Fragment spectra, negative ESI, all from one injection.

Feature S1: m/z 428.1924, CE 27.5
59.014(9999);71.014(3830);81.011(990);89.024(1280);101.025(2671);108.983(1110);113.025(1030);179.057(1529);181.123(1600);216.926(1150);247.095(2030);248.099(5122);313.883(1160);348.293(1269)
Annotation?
Fragments with one fitting formula: 113.025 C5H5O3-, 101.025 C4H5O3-, 89.024 C3H5O3-, 71.014 C3H3O2-, 59.014 C2H3O2-. No confident formula. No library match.

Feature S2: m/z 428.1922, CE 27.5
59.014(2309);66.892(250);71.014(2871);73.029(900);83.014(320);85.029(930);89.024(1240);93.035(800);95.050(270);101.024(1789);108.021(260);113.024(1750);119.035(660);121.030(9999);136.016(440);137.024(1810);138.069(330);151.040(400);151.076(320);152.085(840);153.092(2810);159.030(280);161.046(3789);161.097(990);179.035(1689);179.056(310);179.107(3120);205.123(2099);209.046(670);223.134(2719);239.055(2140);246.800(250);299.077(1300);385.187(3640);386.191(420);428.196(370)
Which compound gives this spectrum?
Tentative composition C20H30NO9-.
Peaks: 59.014 = C2H3O2- | 71.014 = C3H3O2- | 73.029 = C3H5O2- | 85.029 = C4H5O2- | 89.024 = C3H5O3- | 93.035 = C6H5O- | 101.024 = C4H5O3- | 113.024 = C5H5O3- | 119.035 = C4H7O4- | 121.030 = C7H5O2- | 137.024 = C7H5O3- | 151.040 = C8H7O3- | 153.092 = C9H13O2- | 161.046 = C6H9O5- | 161.097 = C11H13O- | 179.035 = C9H7O4- | 179.107 = C11H15O2- | 205.123 = C13H17O2- | 209.046 = C10H9O5- | 223.134 = C13H19O3- | 239.055 = C11H11O6- (C9H19NO3 lost) | 299.077 = C13H15O8- (C7H15NO lost) | 385.187 = C19H29O8- (HNCO lost) | 428.196 = C20H30NO9- (precursor)

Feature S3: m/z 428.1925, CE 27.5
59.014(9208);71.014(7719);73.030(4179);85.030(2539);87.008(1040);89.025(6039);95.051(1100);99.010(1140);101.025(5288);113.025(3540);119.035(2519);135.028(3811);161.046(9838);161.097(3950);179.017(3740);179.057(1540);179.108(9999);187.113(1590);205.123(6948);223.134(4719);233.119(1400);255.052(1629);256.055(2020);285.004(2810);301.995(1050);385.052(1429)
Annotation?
Ranked ion formulas (unconfirmed): C20H30NO9- 0.85. The first would be C20H31NO9 as [M-H]-. Assuming C20H30NO9-: fragment formulas: 255.052 C11H11O7-, 233.119 C14H17O3-, 223.134 C13H19O3-, 205.123 C13H17O2-, 187.113 C13H15O-, 179.108 C11H15O2-, 179.057 C6H11O6-, 161.097 C11H13O-, 161.046 C6H9O5-, 119.035 C4H7O4-, 113.025 C5H5O3-, 101.025 C4H5O3-, 99.010 C4H3O3-, 95.051 C6H7O-, 89.025 C3H5O3-, 87.008 C3H3O3-, 85.030 C4H5O2-, 73.030 C3H5O2-, 71.014 C3H3O2-, 59.014 C2H3O2-. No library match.

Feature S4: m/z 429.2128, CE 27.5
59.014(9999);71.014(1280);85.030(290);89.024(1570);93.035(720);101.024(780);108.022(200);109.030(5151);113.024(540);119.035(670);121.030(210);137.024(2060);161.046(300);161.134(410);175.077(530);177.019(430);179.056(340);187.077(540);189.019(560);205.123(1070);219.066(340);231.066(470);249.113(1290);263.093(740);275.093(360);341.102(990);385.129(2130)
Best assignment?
Likely formula C21H34O9 ([M-H]-, ion C21H33O9-).
Peaks: 59.014 = C2H3O2- | 71.014 = C3H3O2- | 89.024 = C3H5O3- | 93.035 = C6H5O- | 101.024 = C4H5O3- | 109.030 = C6H5O2- | 113.024 = C5H5O3- | 119.035 = C4H7O4- | 137.024 = C7H5O3- | 161.134 = C12H17- | 175.077 = C11H11O2- | 177.019 = C9H5O4- | 187.077 = C12H11O2- | 205.123 = C13H17O2- | 231.066 = C13H11O4- (C8H22O5 lost) | 249.113 = C14H17O4- (C7H16O5 lost)

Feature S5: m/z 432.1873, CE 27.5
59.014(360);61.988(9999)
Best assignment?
Tentative composition C19H30NO10-.

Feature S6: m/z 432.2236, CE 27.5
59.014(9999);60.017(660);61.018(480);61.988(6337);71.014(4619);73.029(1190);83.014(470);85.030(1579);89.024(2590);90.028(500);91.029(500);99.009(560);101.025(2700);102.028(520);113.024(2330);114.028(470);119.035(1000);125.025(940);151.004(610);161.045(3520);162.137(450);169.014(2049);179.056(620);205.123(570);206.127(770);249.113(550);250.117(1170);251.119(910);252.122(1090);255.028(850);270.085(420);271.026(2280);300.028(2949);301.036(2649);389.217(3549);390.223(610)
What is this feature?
Precursor loses HNCO to 389.217. Ranked ion formulas (unconfirmed): C20H34NO9- 0.65. Assuming C20H34NO9-: fragments: 205.123 C13H17O2-, 179.056 C6H11O6-, 169.014 C7H5O5-, 161.045 C6H9O5-, 125.025 C6H5O3-, 119.035 C4H7O4-, 113.024 C5H5O3-, 101.025 C4H5O3-, 99.009 C4H3O3-, 89.024 C3H5O3-, 85.030 C4H5O2-, 83.014 C4H3O2-, 73.029 C3H5O2-, 71.014 C3H3O2-, 59.014 C2H3O2-. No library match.

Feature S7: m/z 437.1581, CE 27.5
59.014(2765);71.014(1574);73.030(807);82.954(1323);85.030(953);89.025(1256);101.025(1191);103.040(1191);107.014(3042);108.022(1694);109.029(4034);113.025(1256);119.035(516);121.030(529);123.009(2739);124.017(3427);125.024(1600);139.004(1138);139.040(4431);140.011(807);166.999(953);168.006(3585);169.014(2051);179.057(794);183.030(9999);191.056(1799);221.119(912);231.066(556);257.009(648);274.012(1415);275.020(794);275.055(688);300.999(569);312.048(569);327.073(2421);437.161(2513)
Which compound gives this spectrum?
Fragments with one fitting formula: 139.040 C7H7O3-, 125.024 C6H5O3-, 119.035 C4H7O4-, 113.025 C5H5O3-, 109.029 C6H5O2-, 103.040 C4H7O3-, 101.025 C4H5O3-, 89.025 C3H5O3-, 85.030 C4H5O2-, 73.030 C3H5O2-, 71.014 C3H3O2-, 59.014 C2H3O2-. Ranked ion formulas (unconfirmed): C19H30ClO9- 0.10. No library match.

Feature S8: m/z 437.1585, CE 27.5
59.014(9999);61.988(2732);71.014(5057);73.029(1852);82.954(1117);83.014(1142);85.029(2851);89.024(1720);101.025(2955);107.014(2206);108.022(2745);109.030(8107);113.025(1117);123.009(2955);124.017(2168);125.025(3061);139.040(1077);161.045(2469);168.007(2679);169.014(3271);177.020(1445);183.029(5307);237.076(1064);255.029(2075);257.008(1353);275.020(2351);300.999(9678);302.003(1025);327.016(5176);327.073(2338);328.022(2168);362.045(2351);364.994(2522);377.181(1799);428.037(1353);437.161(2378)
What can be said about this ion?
Fragments with one fitting formula: 161.045 C6H9O5-, 139.040 C7H7O3-, 125.025 C6H5O3-, 113.025 C5H5O3-, 109.030 C6H5O2-, 101.025 C4H5O3-, 89.024 C3H5O3-, 85.029 C4H5O2-, 83.014 C4H3O2-, 73.029 C3H5O2-, 71.014 C3H3O2-, 59.014 C2H3O2-. Commonly read as 161.045 (hexose fragment), 89.024 (lactate), though other structures fit. No confident formula. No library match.

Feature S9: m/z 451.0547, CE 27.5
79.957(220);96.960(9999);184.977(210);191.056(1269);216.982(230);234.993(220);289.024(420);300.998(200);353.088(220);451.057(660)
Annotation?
Tentative composition C16H19O13S-.
Ranked candidates for C16H20O13S [M-H]-: O=C(CC(OS(=O)(=O)O)c1ccc(O)c(O)c1)OC1CC(O)(C(=O)O)CC(O)C1O (in silico) 0.11 | something else 0.89
Peaks: 96.960 = HO4S- | 191.056 = C7H11O6- | 289.024 = C7H13O10S- (C9H6O3 lost) | 451.057 = C16H19O13S- (precursor)

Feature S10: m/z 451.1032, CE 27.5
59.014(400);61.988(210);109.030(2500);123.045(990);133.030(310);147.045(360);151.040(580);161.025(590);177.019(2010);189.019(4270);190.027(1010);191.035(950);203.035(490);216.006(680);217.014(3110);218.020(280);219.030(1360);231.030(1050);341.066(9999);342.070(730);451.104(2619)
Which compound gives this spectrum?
Likely formula C24H20O9 ([M-H]-, ion C24H19O9-). Class: Flavonoids.
Ranked candidates for C24H20O9 [M-H]-: Cinchonain-Ib, O=C1CC(c2ccc(O)c(O)c2)c2c(cc(O)c3c2OC(c2ccc(O)c(O)c2)C(O)C3)O1 0.30 | cinchonain Id, O=C1CC(c2ccc(O)c(O)c2)c2c(O)cc3c(c2O1)CC(O)C(c1ccc(O)c(O)c1)O3 0.21 | O=C1CC(c2ccc(O)c(O)c2)c2c(cc3c(c2O)CC(O)C(c2ccc(O)c(O)c2)O3)O1 0.05 | something else 0.44
Peaks: 59.014 = C2H3O2- | 109.030 = C6H5O2- | 123.045 = C7H7O2- | 151.040 = C8H7O3- | 161.025 = C9H5O3- | 177.019 = C9H5O4- | 190.027 = C10H6O4-• | 191.035 = C10H7O4- | 203.035 = C11H7O4- | 219.030 = C11H7O5- | 231.030 = C12H7O5- | 341.066 = C18H13O7- (C6H6O2 lost) | 451.104 = C24H19O9- (precursor)

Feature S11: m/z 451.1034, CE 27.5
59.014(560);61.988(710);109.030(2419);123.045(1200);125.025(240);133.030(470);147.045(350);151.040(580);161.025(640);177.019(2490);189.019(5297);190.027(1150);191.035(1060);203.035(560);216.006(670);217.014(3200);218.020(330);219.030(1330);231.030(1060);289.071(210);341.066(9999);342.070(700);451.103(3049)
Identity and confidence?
Likely formula C24H20O9 ([M-H]-, ion C24H19O9-). Class: Flavonoids.
Ranked candidates for C24H20O9 [M-H]-: Cinchonain-Ib, O=C1CC(c2ccc(O)c(O)c2)c2c(cc(O)c3c2OC(c2ccc(O)c(O)c2)C(O)C3)O1 0.30 | cinchonain Id, O=C1CC(c2ccc(O)c(O)c2)c2c(O)cc3c(c2O1)CC(O)C(c1ccc(O)c(O)c1)O3 0.21 | O=C1CC(c2ccc(O)c(O)c2)c2c(cc3c(c2O)CC(O)C(c2ccc(O)c(O)c2)O3)O1 0.05 | something else 0.44
Peaks: 59.014 = C2H3O2- | 109.030 = C6H5O2- | 123.045 = C7H7O2- | 133.030 = C8H5O2- | 151.040 = C8H7O3- | 161.025 = C9H5O3- | 177.019 = C9H5O4- | 190.027 = C10H6O4-• | 191.035 = C10H7O4- | 203.035 = C11H7O4- | 219.030 = C11H7O5- | 231.030 = C12H7O5- | 341.066 = C18H13O7- (C6H6O2 lost) | 451.103 = C24H19O9- (precursor)

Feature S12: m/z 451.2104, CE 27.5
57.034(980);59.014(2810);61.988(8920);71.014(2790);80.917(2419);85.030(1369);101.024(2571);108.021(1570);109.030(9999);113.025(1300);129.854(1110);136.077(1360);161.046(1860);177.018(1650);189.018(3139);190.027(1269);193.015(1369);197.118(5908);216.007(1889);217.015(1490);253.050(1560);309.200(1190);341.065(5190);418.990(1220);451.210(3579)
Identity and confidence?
Fragments with one fitting formula: 161.046 C6H9O5-, 136.077 C8H10NO-, 113.025 C5H5O3-, 109.030 C6H5O2-, 101.024 C4H5O3-, 85.030 C4H5O2-, 71.014 C3H3O2-, 59.014 C2H3O2-, 57.034 C3H5O-. Commonly read as 161.046 (hexose fragment), though other structures fit. No confident formula. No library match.

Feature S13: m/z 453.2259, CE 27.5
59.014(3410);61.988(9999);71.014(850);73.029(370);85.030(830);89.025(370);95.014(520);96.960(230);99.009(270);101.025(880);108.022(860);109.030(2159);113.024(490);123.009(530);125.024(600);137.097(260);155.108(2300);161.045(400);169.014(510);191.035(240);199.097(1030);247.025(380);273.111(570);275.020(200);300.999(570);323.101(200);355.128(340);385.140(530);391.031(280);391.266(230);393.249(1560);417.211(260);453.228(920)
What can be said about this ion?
Fragments with one fitting formula: 155.108 C9H15O2-, 125.024 C6H5O3-, 109.030 C6H5O2-, 101.025 C4H5O3-, 95.014 C5H3O2-, 85.030 C4H5O2-, 71.014 C3H3O2-, 59.014 C2H3O2-. No confident formula. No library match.

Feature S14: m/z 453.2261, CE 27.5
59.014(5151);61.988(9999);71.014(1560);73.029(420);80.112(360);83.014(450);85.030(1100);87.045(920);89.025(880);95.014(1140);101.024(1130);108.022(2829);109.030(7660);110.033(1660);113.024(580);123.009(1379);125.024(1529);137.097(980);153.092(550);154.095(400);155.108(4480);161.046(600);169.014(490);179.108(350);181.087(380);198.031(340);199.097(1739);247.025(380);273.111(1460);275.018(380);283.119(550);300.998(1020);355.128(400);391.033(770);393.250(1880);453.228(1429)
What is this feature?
Fragments with one fitting formula: 161.046 C6H9O5-, 155.108 C9H15O2-, 153.092 C9H13O2-, 137.097 C9H13O-, 125.024 C6H5O3-, 113.024 C5H5O3-, 109.030 C6H5O2-, 101.024 C4H5O3-, 95.014 C5H3O2-, 89.025 C3H5O3-, 87.045 C4H7O2-, 85.030 C4H5O2-, 71.014 C3H3O2-, 59.014 C2H3O2-. No confident formula. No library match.

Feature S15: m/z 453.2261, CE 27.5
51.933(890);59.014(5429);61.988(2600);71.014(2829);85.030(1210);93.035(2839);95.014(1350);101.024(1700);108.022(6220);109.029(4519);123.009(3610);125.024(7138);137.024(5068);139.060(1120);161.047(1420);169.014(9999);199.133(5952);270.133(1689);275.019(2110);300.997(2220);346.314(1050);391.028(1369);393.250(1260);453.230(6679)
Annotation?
Fragments with one fitting formula: 125.024 C6H5O3-, 109.029 C6H5O2-, 101.024 C4H5O3-, 95.014 C5H3O2-, 93.035 C6H5O-, 85.030 C4H5O2-, 71.014 C3H3O2-, 59.014 C2H3O2-. Commonly read as 93.035 (phenolate), though other structures fit. No confident formula. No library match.

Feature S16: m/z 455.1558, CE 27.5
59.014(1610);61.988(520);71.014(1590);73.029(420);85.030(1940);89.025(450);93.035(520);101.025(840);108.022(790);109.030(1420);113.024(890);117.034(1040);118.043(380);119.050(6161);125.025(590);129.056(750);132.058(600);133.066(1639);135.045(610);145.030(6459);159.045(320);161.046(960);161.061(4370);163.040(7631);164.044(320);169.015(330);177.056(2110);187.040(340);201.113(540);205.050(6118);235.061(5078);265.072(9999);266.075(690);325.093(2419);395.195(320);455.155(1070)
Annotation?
[M-H]- of C21H28O11; a weak lead is CC(CC(O)CC(=O)O)OC1OC(COC(=O)C=Cc2ccc(O)cc2)C(O)C(O)C1O or something close to it.
Peaks: 59.014 = C2H3O2- | 71.014 = C3H3O2- | 73.029 = C3H5O2- | 85.030 = C4H5O2- | 89.025 = C3H5O3- | 93.035 = C6H5O- | 101.025 = C4H5O3- | 109.030 = C6H5O2- | 113.024 = C5H5O3- | 117.034 = C8H5O- | 119.050 = C8H7O- | 125.025 = C6H5O3- | 129.056 = C6H9O3- | 133.066 = C9H9O- | 135.045 = C8H7O2- | 145.030 = C9H5O2- | 161.046 = C6H9O5- | 161.061 = C10H9O2- | 163.040 = C9H7O3- | 177.056 = C10H9O3- | 201.113 = C10H17O4- | 205.050 = C11H9O4- | 235.061 = C12H11O5- | 265.072 = C13H13O6- (C8H14O5 lost) | 325.093 = C15H17O8- (C6H10O3 lost) | 455.155 = C21H27O11- (precursor)

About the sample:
Organism listed for the study: Bergenia purpurascens
Mass spectrometer: Q Exactive
Study: Reference metabolome of Bergenia purpurascens, several tissues, redundant spectra removed
